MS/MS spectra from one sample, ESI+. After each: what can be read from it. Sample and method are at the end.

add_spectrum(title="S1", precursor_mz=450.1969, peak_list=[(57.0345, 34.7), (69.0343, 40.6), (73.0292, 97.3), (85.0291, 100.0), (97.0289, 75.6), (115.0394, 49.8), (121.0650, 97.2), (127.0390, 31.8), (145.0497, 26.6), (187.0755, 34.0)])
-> [M+NH4]+ of C19H28O11; a weak lead is OCC1OC(OCCc2ccc(O)cc2)C(OC2OCC(O)C(O)C2O)C(O)C1O or something close to it. Confidence 0.52. CE 27.5.
Ranked candidates for C19H28O11 [M+NH4]+: OCC1OC(OCCc2ccc(O)cc2)C(OC2OCC(O)C(O)C2O)C(O)C1O, p=29% | OCCc1ccc(OC2OC(COC3OCC(O)C(O)C3O)C(O)C(O)C2O)cc1, p=9% | Oc1ccc(CCOC2OC(COC3OCC(O)C(O)C3O)C(O)C(O)C2O)cc1, p=8% | Darendoside A, OCC1OC(OCCc2ccc(O)cc2)C(OC2OCC(O)(CO)C2O)C(O)C1O, p=3% | none of these, p=51%

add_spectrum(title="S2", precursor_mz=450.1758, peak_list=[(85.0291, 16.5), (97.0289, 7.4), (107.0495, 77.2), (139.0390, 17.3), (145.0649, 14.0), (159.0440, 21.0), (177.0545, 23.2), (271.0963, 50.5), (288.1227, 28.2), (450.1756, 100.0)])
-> Main product ions: 288.1227 C16H18NO4+, 271.0963 C16H15O4+, 177.0545 C10H9O3+, 159.0440 C10H7O2+, 139.0390 C7H7O3+, 107.0495 C7H7O+. Ion formula probably C22H28NO9+. Confidence 0.50. CE 27.5.

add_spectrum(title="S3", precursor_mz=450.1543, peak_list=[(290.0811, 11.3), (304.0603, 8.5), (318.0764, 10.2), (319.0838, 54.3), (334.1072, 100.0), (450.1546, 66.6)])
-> Assigned ions: 334.1072 C20H16NO4+, 318.0764 C19H12NO4+, 304.0603 C18H10NO4+, 290.0811 C18H12NO3+. Likely formula C25H23NO7 ([M+H]+, ion C25H24NO7+). Confidence 0.76. CE 27.5.

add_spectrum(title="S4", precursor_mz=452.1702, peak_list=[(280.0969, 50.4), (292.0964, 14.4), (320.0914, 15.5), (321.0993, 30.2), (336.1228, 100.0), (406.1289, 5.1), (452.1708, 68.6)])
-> Ion formula probably C25H26NO7+. Confidence 0.70. CE 27.5.

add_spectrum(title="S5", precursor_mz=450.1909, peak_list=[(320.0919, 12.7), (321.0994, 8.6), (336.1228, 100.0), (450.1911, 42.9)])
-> Fragments: 336.1228 C20H18NO4+, 320.0919 C19H14NO4+. Likely formula C26H28NO6 ([M]+, ion C26H28NO6+). Confidence 0.87. CE 27.5.

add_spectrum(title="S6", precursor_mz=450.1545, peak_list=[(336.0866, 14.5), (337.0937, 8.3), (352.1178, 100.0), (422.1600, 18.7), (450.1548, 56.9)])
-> Ranked ion formulas (unconfirmed): C25H24NO7+ (93% of fragment height); C17H28N3O9S+ (100% of fragment height). Assuming C25H24NO7+: peaks explained: 422.1600 C24H24NO6+, 352.1178 C20H18NO5+. Precursor loses CO to 422.1600. CE 27.5.

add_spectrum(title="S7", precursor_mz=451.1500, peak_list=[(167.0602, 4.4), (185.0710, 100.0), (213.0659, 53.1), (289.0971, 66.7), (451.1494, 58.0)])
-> Ranked ion formulas (unconfirmed): C24H23N2O7+ (100% of fragment height). Top candidate: [M+H]+ of C24H22N2O7. Assuming C24H23N2O7+: assigned ions: 289.0971 C18H13N2O2+, 213.0659 C12H9N2O2+, 185.0710 C11H9N2O+, 167.0602 C11H7N2+. Precursor loses C6H10O5 to 289.0971. CE 27.5.

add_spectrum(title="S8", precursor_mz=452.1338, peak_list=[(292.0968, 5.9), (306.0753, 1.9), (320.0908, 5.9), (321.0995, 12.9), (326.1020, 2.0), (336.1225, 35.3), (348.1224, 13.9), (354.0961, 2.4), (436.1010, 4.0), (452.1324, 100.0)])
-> Ranked ion formulas (unconfirmed): C24H22NO8+ (92% of fragment height); C16H26N3O10S+ (97% of fragment height). Assuming C24H22NO8+: peaks explained: 348.1224 C21H18NO4+, 336.1225 C20H18NO4+. Precursor loses C5H8O4 to 320.0908. CE 27.5.

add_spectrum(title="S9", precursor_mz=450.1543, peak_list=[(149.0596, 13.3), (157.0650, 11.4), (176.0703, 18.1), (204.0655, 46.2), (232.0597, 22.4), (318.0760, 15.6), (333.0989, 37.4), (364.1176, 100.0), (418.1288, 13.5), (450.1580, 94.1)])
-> Ranked ion formulas (unconfirmed): C25H24NO7+ (84% of fragment height). Assuming C25H24NO7+: fragments: 364.1176 C21H18NO5+, 232.0597 C12H10NO4+, 204.0655 C11H10NO3+, 176.0703 C10H10NO2+. Precursor loses CH4O to 418.1288. CE 27.5.

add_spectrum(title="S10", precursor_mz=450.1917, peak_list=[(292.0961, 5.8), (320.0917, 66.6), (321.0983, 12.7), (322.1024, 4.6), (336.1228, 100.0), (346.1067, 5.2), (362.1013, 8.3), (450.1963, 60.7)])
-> Ranked ion formulas (unconfirmed): C18H32N3O8S+ (84% of fragment height). CE 27.5.

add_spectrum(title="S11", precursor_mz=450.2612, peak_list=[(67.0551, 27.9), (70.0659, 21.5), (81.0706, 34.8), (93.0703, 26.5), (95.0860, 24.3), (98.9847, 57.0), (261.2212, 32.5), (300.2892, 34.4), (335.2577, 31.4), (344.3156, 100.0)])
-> Fragment formulas: 300.2892 C18H38NO2+, 98.9847 H4O4P+, 81.0706 C6H9+. Composition C21H41NO7P+; not identified further. Confidence 0.99. CE 27.5.

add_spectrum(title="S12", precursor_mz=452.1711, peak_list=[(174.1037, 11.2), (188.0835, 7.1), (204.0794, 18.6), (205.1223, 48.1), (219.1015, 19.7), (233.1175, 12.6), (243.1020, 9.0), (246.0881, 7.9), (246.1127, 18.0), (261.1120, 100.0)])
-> Ranked ion formulas (unconfirmed): C25H26NO7+ (93% of fragment height). Top candidate: [M+H]+ of C25H25NO7. Assuming C25H26NO7+: fragment formulas: 261.1120 C15H17O4+, 219.1015 C13H15O3+, 205.1223 C13H17O2+. CE 27.5.

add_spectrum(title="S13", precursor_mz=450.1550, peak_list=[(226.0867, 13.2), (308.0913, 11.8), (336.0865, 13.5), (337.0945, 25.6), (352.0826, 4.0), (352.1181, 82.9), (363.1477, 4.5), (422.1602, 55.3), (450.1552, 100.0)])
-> Ranked ion formulas (unconfirmed): C25H24NO7+ (90% of fragment height). Precursor loses CO to 422.1602. CE 27.5.

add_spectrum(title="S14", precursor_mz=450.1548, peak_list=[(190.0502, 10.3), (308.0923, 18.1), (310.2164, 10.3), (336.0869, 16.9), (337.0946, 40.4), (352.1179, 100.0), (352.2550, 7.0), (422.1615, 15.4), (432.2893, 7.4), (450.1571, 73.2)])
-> Ranked ion formulas (unconfirmed): C25H24NO7+ (70% of fragment height). Assuming C25H24NO7+: main product ions: 352.1179 C20H18NO5+, 308.0923 C18H14NO4+. Precursor loses CO to 422.1615. CE 27.5.

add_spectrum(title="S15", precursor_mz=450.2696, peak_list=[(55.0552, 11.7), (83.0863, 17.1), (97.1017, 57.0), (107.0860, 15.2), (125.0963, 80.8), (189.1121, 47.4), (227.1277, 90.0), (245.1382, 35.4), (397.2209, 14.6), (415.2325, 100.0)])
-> Fragments: 415.2325 C21H35O8+, 245.1382 C12H21O5+, 227.1277 C12H19O4+, 189.1121 C9H17O4+, 125.0963 C8H13O+, 97.1017 C7H13+. Ion formula probably C21H40NO9+. CE 27.5.

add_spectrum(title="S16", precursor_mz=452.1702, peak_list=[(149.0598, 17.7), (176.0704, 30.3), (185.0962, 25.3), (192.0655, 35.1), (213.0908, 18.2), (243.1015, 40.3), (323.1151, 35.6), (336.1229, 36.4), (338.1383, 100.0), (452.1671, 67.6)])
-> Ranked ion formulas (unconfirmed): C25H26NO7+ (96% of fragment height). Top candidate: [M+H]+ of C25H25NO7. CE 27.5.

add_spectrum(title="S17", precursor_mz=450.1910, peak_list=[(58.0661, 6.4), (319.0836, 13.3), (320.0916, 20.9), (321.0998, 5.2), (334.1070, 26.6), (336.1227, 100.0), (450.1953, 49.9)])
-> Main product ions: 336.1227 C20H18NO4+, 334.1070 C20H16NO4+, 320.0916 C19H14NO4+, 58.0661 C3H8N+. Likely formula C26H28NO6 ([M]+, ion C26H28NO6+). Confidence 0.83. CE 27.5.

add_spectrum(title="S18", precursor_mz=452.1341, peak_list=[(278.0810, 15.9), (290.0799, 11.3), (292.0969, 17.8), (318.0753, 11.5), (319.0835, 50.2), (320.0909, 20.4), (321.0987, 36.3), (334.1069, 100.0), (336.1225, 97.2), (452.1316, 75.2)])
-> Ranked ion formulas (unconfirmed): C24H22NO8+ (97% of fragment height). Assuming C24H22NO8+: fragment formulas: 336.1225 C20H18NO4+, 334.1069 C20H16NO4+, 320.0909 C19H14NO4+, 292.0969 C18H14NO3+. Precursor loses C5H8O4 to 320.0909. CE 27.5.

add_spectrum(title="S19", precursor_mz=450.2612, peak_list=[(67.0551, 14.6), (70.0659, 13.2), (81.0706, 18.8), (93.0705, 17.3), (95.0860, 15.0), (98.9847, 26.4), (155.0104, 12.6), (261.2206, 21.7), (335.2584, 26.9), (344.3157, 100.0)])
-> Small ions: 95.0860 C7H11+, 93.0705 C7H9+. CE 27.5.

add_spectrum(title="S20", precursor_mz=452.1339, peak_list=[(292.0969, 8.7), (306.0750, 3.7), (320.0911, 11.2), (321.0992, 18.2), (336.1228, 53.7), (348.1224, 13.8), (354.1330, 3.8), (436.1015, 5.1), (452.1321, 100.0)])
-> Ranked ion formulas (unconfirmed): C24H22NO8+ (91% of fragment height); C16H26N3O10S+ (93% of fragment height). Assuming C24H22NO8+: assigned ions: 348.1224 C21H18NO4+, 336.1228 C20H18NO4+, 320.0911 C19H14NO4+, 292.0969 C18H14NO3+. Precursor loses C5H8O4 to 320.0911. CE 27.5.

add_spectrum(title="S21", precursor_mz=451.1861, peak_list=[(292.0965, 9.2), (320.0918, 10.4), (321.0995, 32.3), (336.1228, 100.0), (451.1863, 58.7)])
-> Assigned ions: 336.1228 C20H18NO4+, 320.0918 C19H14NO4+, 292.0965 C18H14NO3+. Ion formula probably C25H27N2O6+. Confidence 0.86. CE 27.5.

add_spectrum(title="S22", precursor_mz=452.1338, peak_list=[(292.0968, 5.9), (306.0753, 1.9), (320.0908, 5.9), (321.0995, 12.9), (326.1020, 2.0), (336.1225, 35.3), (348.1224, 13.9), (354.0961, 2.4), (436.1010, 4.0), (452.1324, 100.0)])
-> Ranked ion formulas (unconfirmed): C24H22NO8+ (92% of fragment height); C16H26N3O10S+ (97% of fragment height). Assuming C24H22NO8+: peaks explained: 348.1224 C21H18NO4+, 336.1225 C20H18NO4+, 320.0908 C19H14NO4+, 292.0968 C18H14NO3+. Precursor loses C5H8O4 to 320.0908. CE 27.5.

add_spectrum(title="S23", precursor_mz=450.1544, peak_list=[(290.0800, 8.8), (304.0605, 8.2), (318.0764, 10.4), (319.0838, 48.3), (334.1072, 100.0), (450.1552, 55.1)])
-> Peaks explained: 334.1072 C20H16NO4+, 318.0764 C19H12NO4+. Likely formula C25H23NO7 ([M+H]+, ion C25H24NO7+). Confidence 0.76. CE 27.5.

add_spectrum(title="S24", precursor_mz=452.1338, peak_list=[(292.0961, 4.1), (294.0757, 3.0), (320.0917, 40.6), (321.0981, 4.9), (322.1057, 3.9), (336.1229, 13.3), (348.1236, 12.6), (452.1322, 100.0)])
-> Ranked ion formulas (unconfirmed): C16H26N3O10S+ (92% of fragment height). Precursor loses C5H8O4 to 320.0917. CE 27.5.

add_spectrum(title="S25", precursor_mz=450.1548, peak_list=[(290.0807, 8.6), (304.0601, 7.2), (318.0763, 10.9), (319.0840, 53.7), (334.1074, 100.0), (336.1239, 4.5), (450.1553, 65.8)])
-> Likely formula C25H23NO7 ([M+H]+, ion C25H24NO7+). Confidence 0.76. CE 27.5.

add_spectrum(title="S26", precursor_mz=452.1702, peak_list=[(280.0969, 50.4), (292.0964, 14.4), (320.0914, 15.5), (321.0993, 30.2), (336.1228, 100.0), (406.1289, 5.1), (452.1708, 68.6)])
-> Assigned ions: 336.1228 C20H18NO4+, 280.0969 C17H14NO3+. Ion formula probably C25H26NO7+. Confidence 0.70. CE 27.5.

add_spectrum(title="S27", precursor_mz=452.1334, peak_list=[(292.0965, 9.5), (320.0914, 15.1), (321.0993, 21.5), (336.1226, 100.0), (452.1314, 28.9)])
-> Ranked ion formulas (unconfirmed): C24H22NO8+ (100% of fragment height). Assuming C24H22NO8+: fragments: 336.1226 C20H18NO4+, 320.0914 C19H14NO4+, 292.0965 C18H14NO3+. Precursor loses C5H8O4 to 320.0914. CE 27.5.

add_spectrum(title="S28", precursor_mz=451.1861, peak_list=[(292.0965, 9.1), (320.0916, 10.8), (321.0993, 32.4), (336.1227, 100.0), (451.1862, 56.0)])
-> Peaks explained: 336.1227 C20H18NO4+, 320.0916 C19H14NO4+. Ion formula probably C25H27N2O6+. Confidence 0.86. CE 27.5.

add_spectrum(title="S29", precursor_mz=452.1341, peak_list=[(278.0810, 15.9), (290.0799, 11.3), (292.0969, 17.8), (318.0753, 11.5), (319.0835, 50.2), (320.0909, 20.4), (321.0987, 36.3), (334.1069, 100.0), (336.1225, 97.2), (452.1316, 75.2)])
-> Ranked ion formulas (unconfirmed): C24H22NO8+ (97% of fragment height). Assuming C24H22NO8+: assigned ions: 336.1225 C20H18NO4+, 334.1069 C20H16NO4+, 320.0909 C19H14NO4+, 292.0969 C18H14NO3+. Precursor loses C5H8O4 to 320.0909. CE 27.5.

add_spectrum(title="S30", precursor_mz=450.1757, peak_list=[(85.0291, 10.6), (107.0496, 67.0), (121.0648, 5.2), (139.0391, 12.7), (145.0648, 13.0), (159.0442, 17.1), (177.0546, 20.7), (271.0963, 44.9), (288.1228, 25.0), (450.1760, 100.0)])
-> Peaks explained: 288.1228 C16H18NO4+, 271.0963 C16H15O4+, 177.0546 C10H9O3+, 159.0442 C10H7O2+, 145.0648 C10H9O+, 107.0496 C7H7O+. Ion formula probably C22H28NO9+. Confidence 0.50. CE 27.5.

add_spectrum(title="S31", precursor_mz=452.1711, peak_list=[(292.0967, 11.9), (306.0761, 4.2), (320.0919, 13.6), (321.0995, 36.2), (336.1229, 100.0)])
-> Fragments: 336.1229 C20H18NO4+, 320.0919 C19H14NO4+. Likely formula C25H26NO7 ([M]+, ion C25H26NO7+). Confidence 0.70. CE 27.5.

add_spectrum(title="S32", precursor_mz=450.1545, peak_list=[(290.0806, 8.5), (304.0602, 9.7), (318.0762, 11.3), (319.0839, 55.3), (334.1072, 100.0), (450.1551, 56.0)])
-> Peaks explained: 334.1072 C20H16NO4+, 318.0762 C19H12NO4+, 304.0602 C18H10NO4+, 290.0806 C18H12NO3+. Likely formula C25H23NO7 ([M+H]+, ion C25H24NO7+). Confidence 0.76. CE 27.5.

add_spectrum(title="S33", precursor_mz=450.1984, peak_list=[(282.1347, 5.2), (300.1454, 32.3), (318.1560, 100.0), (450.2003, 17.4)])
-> Ion formula probably C20H28N5O7+. Confidence 0.51. CE 27.5.

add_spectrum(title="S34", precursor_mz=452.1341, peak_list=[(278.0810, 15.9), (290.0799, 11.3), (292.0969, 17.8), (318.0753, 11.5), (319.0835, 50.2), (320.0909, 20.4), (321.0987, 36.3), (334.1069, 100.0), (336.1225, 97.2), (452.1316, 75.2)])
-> Ranked ion formulas (unconfirmed): C24H22NO8+ (97% of fragment height). Assuming C24H22NO8+: peaks explained: 336.1225 C20H18NO4+, 334.1069 C20H16NO4+, 320.0909 C19H14NO4+, 292.0969 C18H14NO3+. Precursor loses C5H8O4 to 320.0909. CE 27.5.

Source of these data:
Study organism: Coptis chinensis
Mass spectrometer: Q Exactive
Project: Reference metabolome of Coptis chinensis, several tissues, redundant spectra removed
